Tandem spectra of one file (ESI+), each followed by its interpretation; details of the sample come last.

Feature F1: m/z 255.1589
strong (>30%): 195.138 [C12H19O2+ (loss of C2H4O2)]
medium (5-30%): 95.086 [C7H11+] 107.085 [C8H11+] 109.101 [C8H13+] 111.080 [C7H11O+] 125.096 [C8H13O+] 135.081 [C9H11O+] 137.096 [C9H13O+] 139.075 [C8H11O2+] 149.133 [C11H17+] 151.148 [C11H19+] 167.143 [C11H19O+ (loss of C3H4O3)] 255.160 [C14H23O4+ (precursor)]
weak (<5%): 121.101 [C9H13+]
Best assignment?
Ion C14H23O4+, likely [M+H]+ of C14H22O4; structure open. Retention 505 s.

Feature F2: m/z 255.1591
strong (>30%): 109.101 [C8H13+] 195.138 [C12H19O2+ (loss of C2H4O2)]
medium (5-30%): 95.085 [C7H11+] 107.085 [C8H11+] 111.081 [C7H11O+] 125.096 [C8H13O+] 135.081 [C9H11O+] 137.096 [C9H13O+] 149.133 [C11H17+] 151.148 [C11H19+] 167.143 [C11H19O+ (loss of C3H4O3)] 255.159 [C14H23O4+ (precursor)]
Annotation?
Ion C14H23O4+, likely [M+H]+ of C14H22O4; structure open. Retention 507 s.

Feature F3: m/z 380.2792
strong (>30%): 114.091 [C6H12NO+] 192.139 [C12H18NO+] 306.206 [C18H28NO3+ (loss of C4H10O)]
medium (5-30%): 96.081 [C6H10N+] 249.185 [C16H25O2+] 380.279 [C22H38NO4+ (precursor)]
Identity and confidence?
Ion C22H38NO4+, likely [M+H]+ of C22H37NO4; structure open. Retention 511 s.

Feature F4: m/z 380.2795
strong (>30%): 114.091 [C6H12NO+] 192.139 [C12H18NO+] 306.206 [C18H28NO3+ (loss of C4H10O)]
medium (5-30%): 96.081 [C6H10N+] 380.278 [C22H38NO4+ (precursor)]
weak (<5%): 136.076 [C8H10NO+]
Best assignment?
Ion formula probably C22H38NO4+. Retention 512 s.
Possible structures for C22H37NO4 [M+H]+ (probability): CCCCCCCCCC1C(C(=O)OCC)=C(C)NC(C)=C1C(=O)OCC: 22%; none of these: 78%

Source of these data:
MS platform: impact II
Study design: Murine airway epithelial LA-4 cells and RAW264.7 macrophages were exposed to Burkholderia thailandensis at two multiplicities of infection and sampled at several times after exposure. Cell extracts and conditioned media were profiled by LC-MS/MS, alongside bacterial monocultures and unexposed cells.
Run type: blank
Data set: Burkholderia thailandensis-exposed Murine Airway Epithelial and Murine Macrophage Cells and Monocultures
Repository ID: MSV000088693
